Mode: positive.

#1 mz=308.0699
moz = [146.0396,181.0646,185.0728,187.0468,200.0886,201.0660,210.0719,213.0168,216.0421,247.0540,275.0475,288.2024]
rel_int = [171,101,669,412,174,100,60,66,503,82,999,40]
Ranked ion formulas (unconfirmed): C13H14N3O4S+, score 0.75. Top candidate: [M+H]+ of C13H13N3O4S. If C13H14N3O4S+: fragment formulas: 247.0540 C12H11N2O2S+, 201.0660 C11H9N2O2+. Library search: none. Elutes at 13.6 min.

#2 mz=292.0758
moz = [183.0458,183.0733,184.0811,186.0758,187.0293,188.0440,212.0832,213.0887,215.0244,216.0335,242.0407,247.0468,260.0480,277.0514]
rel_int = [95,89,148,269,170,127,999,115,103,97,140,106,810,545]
Ion formula C13H14N3O3S+; adduct and structure open. Estimated probability 0.94. Elutes at 14.8 min.
Annotated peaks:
- 260.0480 C12H10N3O2S+ (loss of CH4O)
- 242.0407 C12H8N3OS+ (loss of CH6O2)
- 215.0244 C11H7N2OS+ (loss of C2H7NO2)
- 188.0440 C9H6N3O2+

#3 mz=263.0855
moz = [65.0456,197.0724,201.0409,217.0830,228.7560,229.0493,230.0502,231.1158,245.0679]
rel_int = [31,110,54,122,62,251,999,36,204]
Ranked ion formulas (unconfirmed): C13H15N2O2S+, score 0.37. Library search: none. Elutes at 13.5 min.

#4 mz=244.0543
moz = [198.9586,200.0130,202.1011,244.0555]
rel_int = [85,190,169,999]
Ion formula probably C12H10N3OS+. May be an in-source fragment. Elutes at 14.2 min.

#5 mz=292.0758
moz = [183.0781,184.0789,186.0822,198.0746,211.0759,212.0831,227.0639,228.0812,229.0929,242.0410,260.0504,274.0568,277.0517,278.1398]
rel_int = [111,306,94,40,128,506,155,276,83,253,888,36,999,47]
[M+H]+ of C13H13N3O3S; a weak lead is Pyrisulfoxin A, COc1cc(-c2ccccn2)nc(C=NO)c1[S+](C)[O-] or something close to it. Estimated probability 0.52. Elutes at 14.1 min.
Chance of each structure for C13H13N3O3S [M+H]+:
- Pyrisulfoxin A, COc1cc(-c2ccccn2)nc(C=NO)c1[S+](C)[O-], p=0.40
- COSc1c(OC)cc(-c2ccccn2)nc1C=NO, p=0.05
- none of these, p=0.55
Annotated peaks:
- 260.0504 C12H10N3O2S+ (loss of CH4O)

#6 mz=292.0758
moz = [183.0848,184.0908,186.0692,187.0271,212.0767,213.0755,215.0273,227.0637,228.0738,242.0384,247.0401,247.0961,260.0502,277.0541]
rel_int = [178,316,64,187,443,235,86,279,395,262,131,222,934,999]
Ion formula probably C13H14N3O3S+. Estimated probability 0.53. Elutes at 14.8 min.
Chance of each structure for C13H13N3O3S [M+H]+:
- Pyrisulfoxin A, COc1cc(-c2ccccn2)nc(C=NO)c1[S+](C)[O-], p=0.37
- COSc1c(OC)cc(-c2ccccn2)nc1C=NO, p=0.11
- none of these, p=0.52
Annotated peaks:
- 260.0502 C12H10N3O2S+ (loss of CH4O)
- 242.0384 C12H8N3OS+ (loss of CH6O2)
- 228.0738 C12H10N3O2+ (loss of CH4OS)
- 215.0273 C11H7N2OS+ (loss of C2H7NO2)

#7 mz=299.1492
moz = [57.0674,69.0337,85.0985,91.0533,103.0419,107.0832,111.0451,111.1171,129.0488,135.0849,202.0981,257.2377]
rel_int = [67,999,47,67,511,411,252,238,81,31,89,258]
Ion C15H23O6+, likely [M+H]+ of C15H22O6; structure open. A better scan would help confirm this. Estimated probability 0.90. Elutes at 13.7 min.
Chance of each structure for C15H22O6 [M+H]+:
- Cc1ccc(C2OCC(O)C(C(O)C(O)CO)O2)cc1C, p=0.12
- Cc1ccc(C2OC(CO)C(O)C(C(O)CO)O2)cc1C, p=0.10
- Cc1ccc(C2OCC(O)C(C(O)C(O)CO)O2)c(C)c1, p=0.05
- none of these, p=0.73
Annotated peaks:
- 111.1171 C8H15+
- 111.0451 C6H7O2+
- 91.0533 C7H7+
- 69.0337 C4H5O+

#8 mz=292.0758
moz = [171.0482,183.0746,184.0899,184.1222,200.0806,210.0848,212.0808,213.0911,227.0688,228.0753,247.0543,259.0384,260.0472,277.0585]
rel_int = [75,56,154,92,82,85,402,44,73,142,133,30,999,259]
[M+H]+ of C13H13N3O3S; best candidate, uncertain: Pyrisulfoxin A, COc1cc(-c2ccccn2)nc(C=NO)c1[S+](C)[O-]. A better scan would help confirm this. Estimated probability 0.58. Elutes at 15.0 min.
Chance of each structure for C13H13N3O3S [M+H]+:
- Pyrisulfoxin A, COc1cc(-c2ccccn2)nc(C=NO)c1[S+](C)[O-], p=0.58
- COSc1c(OC)cc(-c2ccccn2)nc1C=NO, p=0.04
- none of these, p=0.38
Annotated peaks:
- 260.0472 C12H10N3O2S+ (loss of CH4O)
- 247.0543 C12H11N2O2S+ (loss of CH3NO)
- 228.0753 C12H10N3O2+ (loss of CH4OS)
- 212.0808 C12H10N3O+ (loss of CH4O2S)
- 210.0848 C9H12N3O3+ (loss of C4H2S)
- 200.0806 C11H10N3O+ (loss of C2H4O2S)
- 183.0746 C8H11N2O3+
- 171.0482 C8H11O2S+

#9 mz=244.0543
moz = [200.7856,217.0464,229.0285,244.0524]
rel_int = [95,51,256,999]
Ion formula probably C12H10N3OS+. May be an in-source fragment. Estimated probability 0.80. Elutes at 14.7 min.

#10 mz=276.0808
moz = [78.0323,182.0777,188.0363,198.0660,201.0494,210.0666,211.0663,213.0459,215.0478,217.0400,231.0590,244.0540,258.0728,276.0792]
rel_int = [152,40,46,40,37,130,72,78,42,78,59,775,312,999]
[M+H]+ of C13H13N3O2S; a weak lead is Collismycin A, COc1cc(-c2ccccn2)nc(C=NO)c1SC or something close to it. Class: Pyridines and derivatives. Estimated probability 0.67. Elutes at 15.9 min.
Chance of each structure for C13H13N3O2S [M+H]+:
- Collismycin A, COc1cc(-c2ccccn2)nc(C=NO)c1SC, p=0.33
- none of these, p=0.67
Annotated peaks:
- 276.0792 C13H14N3O2S+ (precursor)
- 244.0540 C12H10N3OS+ (loss of CH4O)
- 231.0590 C12H11N2OS+ (loss of CH3NO)
- 213.0459 C12H9N2S+ (loss of CH5NO2)
- 210.0666 C12H8N3O+ (loss of CH6OS)
- 201.0494 C11H9N2S+ (loss of C2H5NO2)
- 198.0660 C11H8N3O+ (loss of C2H6OS)
- 78.0323 C5H4N+

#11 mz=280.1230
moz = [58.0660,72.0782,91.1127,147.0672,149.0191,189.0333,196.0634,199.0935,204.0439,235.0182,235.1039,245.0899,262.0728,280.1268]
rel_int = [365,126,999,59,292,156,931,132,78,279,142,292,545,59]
Ion formula C12H18N5OS+; adduct and structure open. A better scan would help confirm this. Some main peaks are unassigned, so the spectrum may be mixed. Elutes at 15.0 min.

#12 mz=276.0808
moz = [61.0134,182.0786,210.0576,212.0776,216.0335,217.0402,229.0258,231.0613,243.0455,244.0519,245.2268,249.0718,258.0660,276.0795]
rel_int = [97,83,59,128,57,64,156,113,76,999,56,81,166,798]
[M+H]+ of C13H13N3O2S; best candidate, uncertain: Collismycin A, COc1cc(-c2ccccn2)nc(C=NO)c1SC. Class: Pyridines and derivatives. Estimated probability 0.67. Elutes at 15.7 min.
Chance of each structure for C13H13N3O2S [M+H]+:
- Collismycin A, COc1cc(-c2ccccn2)nc(C=NO)c1SC, p=0.67
- none of these, p=0.33
Annotated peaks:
- 276.0795 C13H14N3O2S+ (precursor)
- 249.0718 C12H13N2O2S+ (loss of HCN)
- 244.0519 C12H10N3OS+ (loss of CH4O)
- 217.0402 C11H9N2OS+ (loss of C2H5NO)
- 210.0576 C10H12NO2S+ (loss of C3H2N2)

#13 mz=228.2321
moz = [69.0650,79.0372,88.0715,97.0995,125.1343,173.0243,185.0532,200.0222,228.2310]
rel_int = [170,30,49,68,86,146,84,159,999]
Ion formula C14H30NO+; adduct and structure open. A better scan would help confirm this. Elutes at 14.5 min.

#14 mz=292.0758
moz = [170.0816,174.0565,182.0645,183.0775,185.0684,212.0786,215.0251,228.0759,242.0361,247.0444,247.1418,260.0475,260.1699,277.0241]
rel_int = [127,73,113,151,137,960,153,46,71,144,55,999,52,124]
Ion formula probably C13H14N3O3S+. Estimated probability 0.53. Elutes at 13.9 min.
Chance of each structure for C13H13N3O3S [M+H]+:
- Pyrisulfoxin A, COc1cc(-c2ccccn2)nc(C=NO)c1[S+](C)[O-], p=0.45
- none of these, p=0.55
Annotated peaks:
- 260.0475 C12H10N3O2S+ (loss of CH4O)
- 242.0361 C12H8N3OS+ (loss of CH6O2)
- 228.0759 C12H10N3O2+ (loss of CH4OS)
- 215.0251 C11H7N2OS+ (loss of C2H7NO2)
- 185.0684 C11H9N2O+
- 183.0775 C8H11N2O3+
- 182.0645 C9H12NOS+

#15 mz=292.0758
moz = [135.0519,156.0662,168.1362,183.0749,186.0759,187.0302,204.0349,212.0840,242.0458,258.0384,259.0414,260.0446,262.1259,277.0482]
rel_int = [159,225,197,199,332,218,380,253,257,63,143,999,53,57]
Ion formula probably C13H14N3O3S+. Some main peaks are unassigned, so the spectrum may be mixed. Elutes at 15.9 min.

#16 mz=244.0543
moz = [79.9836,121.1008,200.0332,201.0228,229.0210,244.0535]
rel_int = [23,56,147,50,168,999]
Ion formula C12H10N3OS+; adduct and structure open. May be an in-source fragment. Elutes at 14.0 min.

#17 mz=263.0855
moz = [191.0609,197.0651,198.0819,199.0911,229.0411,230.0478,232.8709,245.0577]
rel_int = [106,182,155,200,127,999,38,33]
Ranked ion formulas (unconfirmed): C13H15N2O2S+, score 0.76. Top candidate: [M+H]+ of C13H14N2O2S. If C13H15N2O2S+: fragments: 229.0411 C12H9N2OS+, 191.0609 C13H7N2+. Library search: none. Elutes at 14.0 min.

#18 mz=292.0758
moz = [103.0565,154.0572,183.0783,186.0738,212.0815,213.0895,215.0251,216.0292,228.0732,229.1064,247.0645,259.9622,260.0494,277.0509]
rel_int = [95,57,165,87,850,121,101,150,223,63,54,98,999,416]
[M+H]+ of C13H13N3O3S; a weak lead is Pyrisulfoxin A, COc1cc(-c2ccccn2)nc(C=NO)c1[S+](C)[O-] or something close to it. Estimated probability 0.52. Elutes at 14.6 min.
Chance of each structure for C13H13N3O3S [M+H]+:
- Pyrisulfoxin A, COc1cc(-c2ccccn2)nc(C=NO)c1[S+](C)[O-], p=0.41
- COSc1c(OC)cc(-c2ccccn2)nc1C=NO, p=0.05
- none of these, p=0.54
Annotated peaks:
- 260.0494 C12H10N3O2S+ (loss of CH4O)
- 215.0251 C11H7N2OS+ (loss of C2H7NO2)
- 212.0815 C12H10N3O+ (loss of CH4O2S)

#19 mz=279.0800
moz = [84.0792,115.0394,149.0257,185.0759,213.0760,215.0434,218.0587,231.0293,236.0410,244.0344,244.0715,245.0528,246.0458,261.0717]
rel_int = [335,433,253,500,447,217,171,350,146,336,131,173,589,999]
Small ions: 84.0792 C5H10N+. Often a marker: 84.0792 (lysine or pipecolate immonium); isomers are possible. Ranked ion formulas (unconfirmed): C9H15N2O8+, score 0.10. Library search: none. Elutes at 13.9 min.

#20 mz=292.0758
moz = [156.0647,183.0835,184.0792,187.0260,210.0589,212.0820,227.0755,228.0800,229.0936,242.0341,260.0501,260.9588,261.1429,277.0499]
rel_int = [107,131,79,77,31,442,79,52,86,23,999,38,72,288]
[M+H]+ of C13H13N3O3S; best candidate, uncertain: Pyrisulfoxin A, COc1cc(-c2ccccn2)nc(C=NO)c1[S+](C)[O-]. A better scan would help confirm this. Estimated probability 0.58. Elutes at 13.9 min.
Chance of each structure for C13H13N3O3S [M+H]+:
- Pyrisulfoxin A, COc1cc(-c2ccccn2)nc(C=NO)c1[S+](C)[O-], p=0.58
- COSc1c(OC)cc(-c2ccccn2)nc1C=NO, p=0.04
- none of these, p=0.38
Annotated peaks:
- 260.0501 C12H10N3O2S+ (loss of CH4O)
- 212.0820 C12H10N3O+ (loss of CH4O2S)
- 156.0647 C7H10NO3+

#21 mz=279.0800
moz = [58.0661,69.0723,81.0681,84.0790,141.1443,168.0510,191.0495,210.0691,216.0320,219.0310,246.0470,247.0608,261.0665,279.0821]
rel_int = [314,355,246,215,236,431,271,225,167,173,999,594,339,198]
Precursor loses H2O to 261.0665. Small ions: 84.0790 C5H10N+, 58.0661 C3H8N+. Often a marker: 84.0790 (lysine or pipecolate immonium); isomers are possible. No formula scored well. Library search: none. Elutes at 14.8 min.

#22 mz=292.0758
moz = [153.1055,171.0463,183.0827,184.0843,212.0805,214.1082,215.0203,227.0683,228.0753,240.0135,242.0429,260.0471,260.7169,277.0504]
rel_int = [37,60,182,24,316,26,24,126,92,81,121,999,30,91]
[M+H]+ of C13H13N3O3S; best candidate, uncertain: Pyrisulfoxin A, COc1cc(-c2ccccn2)nc(C=NO)c1[S+](C)[O-]. A better scan would help confirm this. Estimated probability 0.59. Elutes at 13.7 min.
Chance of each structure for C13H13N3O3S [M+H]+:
- Pyrisulfoxin A, COc1cc(-c2ccccn2)nc(C=NO)c1[S+](C)[O-], p=0.59
- COSc1c(OC)cc(-c2ccccn2)nc1C=NO, p=0.04
- none of these, p=0.37
Annotated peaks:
- 260.0471 C12H10N3O2S+ (loss of CH4O)
- 228.0753 C12H10N3O2+ (loss of CH4OS)
- 212.0805 C12H10N3O+ (loss of CH4O2S)
- 171.0463 C8H11O2S+

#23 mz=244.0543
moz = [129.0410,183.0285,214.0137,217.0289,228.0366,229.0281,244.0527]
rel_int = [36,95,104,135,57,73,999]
Ion formula probably C12H10N3OS+. May be an in-source fragment. Estimated probability 0.81. Elutes at 14.4 min.

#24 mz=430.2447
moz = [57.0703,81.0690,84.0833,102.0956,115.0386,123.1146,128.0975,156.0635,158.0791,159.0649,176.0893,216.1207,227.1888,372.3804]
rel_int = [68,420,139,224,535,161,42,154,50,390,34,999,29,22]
Likely COC(=O)CCC(=O)OCCN1C(C)(C)CC(OC(=O)CCC(=O)OC)CC1(C)C (C21H35NO8, [M+H]+). Estimated probability 0.75. Elutes at 13.7 min.
Chance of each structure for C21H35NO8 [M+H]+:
- COC(=O)CCC(=O)OCCN1C(C)(C)CC(OC(=O)CCC(=O)OC)CC1(C)C, p=0.75
- none of these, p=0.25
Annotated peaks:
- 216.1207 C10H18NO4+
- 159.0649 C7H11O4+ (piece *CCOC(=O)CCC(=O)OC)
- 158.0791 C7H12NO3+
- 156.0635 C7H10NO3+
- 115.0386 C5H7O3+ (piece *C(=O)CCC(=O)OC)
- 81.0690 C6H9+
- 57.0703 C4H9+

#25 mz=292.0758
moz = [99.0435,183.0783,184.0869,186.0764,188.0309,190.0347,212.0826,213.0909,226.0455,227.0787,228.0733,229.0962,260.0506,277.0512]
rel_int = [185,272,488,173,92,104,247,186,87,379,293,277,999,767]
Precursor loses CH4O to 260.0506. Ranked ion formulas (unconfirmed): C13H14N3O3S+, score 0.76. Top candidate: [M+H]+ of C13H13N3O3S. If C13H14N3O3S+: fragment formulas: 260.0506 C12H10N3O2S+, 229.0962 C13H13N2O2+, 227.0787 C13H11N2O2+, 226.0455 C12H8N3S+, 184.0869 C11H10N3+, 99.0435 C5H7O2+. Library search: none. Elutes at 14.3 min.

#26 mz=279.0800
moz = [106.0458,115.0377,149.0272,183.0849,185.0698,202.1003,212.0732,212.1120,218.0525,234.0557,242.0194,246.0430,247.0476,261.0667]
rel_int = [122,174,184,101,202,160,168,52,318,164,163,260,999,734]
Precursor loses H2O to 261.0667, CH3NO to 234.0557. No formula scored well. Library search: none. Elutes at 14.6 min.

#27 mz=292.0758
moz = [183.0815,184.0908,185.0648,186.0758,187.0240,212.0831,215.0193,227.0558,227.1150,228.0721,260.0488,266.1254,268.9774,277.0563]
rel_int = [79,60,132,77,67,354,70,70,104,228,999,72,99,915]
[M+H]+ of C13H13N3O3S; a weak lead is Pyrisulfoxin A, COc1cc(-c2ccccn2)nc(C=NO)c1[S+](C)[O-] or something close to it. Elutes at 14.1 min.

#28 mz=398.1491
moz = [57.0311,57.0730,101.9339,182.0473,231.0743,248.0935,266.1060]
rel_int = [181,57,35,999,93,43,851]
[M+H]+ of C16H23N5O5S; best candidate, uncertain: 2-Methylthioribosyl-trans-zeatin, CSc1nc(NCC=C(C)CO)c2ncn(C3OC(CO)C(O)C3O)c2n1. Estimated probability 0.69. Elutes at 13.6 min.
Chance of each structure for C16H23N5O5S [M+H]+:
- 2-Methylthioribosyl-trans-zeatin, CSc1nc(NCC=C(C)CO)c2ncn(C3OC(CO)C(O)C3O)c2n1, p=0.69
- none of these, p=0.31
Annotated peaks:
- 266.1060 C11H16N5OS+

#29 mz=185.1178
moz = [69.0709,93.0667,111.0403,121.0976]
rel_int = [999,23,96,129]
Ion C10H17O3+, likely [M+H]+ of C10H16O3; structure open. Estimated probability 0.77. Elutes at 15.9 min.
Annotated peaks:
- 69.0709 C5H9+

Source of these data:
Species: Nocardia sp.
Instrument: 6530A Q-TOF LC/MS
Strain: CC227C
Latitude and longitude as deposited: 26.59 N, 102.03 W
Dataset: Mexican Actinobacterial Isolates
